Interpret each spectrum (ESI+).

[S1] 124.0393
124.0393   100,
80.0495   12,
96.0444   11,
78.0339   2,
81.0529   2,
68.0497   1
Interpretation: Likely nicotinic acid, O=C(O)c1cccnc1 or a close isomer (C6H5NO2, [M+H]+). RT = 54 s.
Ranked candidates for C6H5NO2 [M+H]+: nicotinic acid, O=C(O)c1cccnc1 38%; Isonicotinic acid, O=C(O)c1ccncc1 7%; 1,4-dihydrofuro[3,4-b]pyrrol-6-one, O=C1OCc2cc[nH]c21 3%; not listed 52%
Peak assignments: 124.0393 = C6H6NO2+ (precursor); 96.0444 = C5H6NO+ (CO lost); 80.0495 = C5H6N+ (CO2 lost); 78.0339 = C5H4N+ (CH2O2 lost); 68.0497 = C4H6N+ (C2O2 lost)

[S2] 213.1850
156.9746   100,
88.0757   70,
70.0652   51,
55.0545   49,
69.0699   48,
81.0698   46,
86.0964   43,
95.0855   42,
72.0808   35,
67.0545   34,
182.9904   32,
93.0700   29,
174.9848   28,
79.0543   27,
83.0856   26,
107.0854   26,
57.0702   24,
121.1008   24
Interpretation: Fragments with one fitting formula: 95.0855 C7H11+, 83.0856 C6H11+, 81.0698 C6H9+, 69.0699 C5H9+, 67.0545 C5H7+, 57.0702 C4H9+, 55.0545 C4H7+. No confident formula. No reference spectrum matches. RT = 51 s

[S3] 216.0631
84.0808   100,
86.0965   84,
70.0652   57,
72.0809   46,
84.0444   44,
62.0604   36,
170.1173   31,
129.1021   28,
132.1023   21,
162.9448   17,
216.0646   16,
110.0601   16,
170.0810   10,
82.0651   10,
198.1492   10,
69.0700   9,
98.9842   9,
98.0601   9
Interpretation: Tentative composition C10H11NNaO3+. Another ion of the same compound would help confirm this. RT = 52 s

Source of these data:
Sample origin: Mus musculus
Acquired on: Q Exactive
Study design: Mouse large intestine, cecum and colon content extracts were profiled by untargeted LC-MS/MS to map gut metabolites in Chagas disease. Infected and uninfected mice were sampled at 12 and 89 days post infection, at several positions along the large intestine.
Run details: method: reverse phase C8, positive ESI, Q Exactive Plus, ddMS2; time: 89 days post infection; health: healthy; treatment: uninfected control; material: large intestine tissue; setting: 2.5 cm from anus
Data set: Mice GIMap Large-Intestine Positive
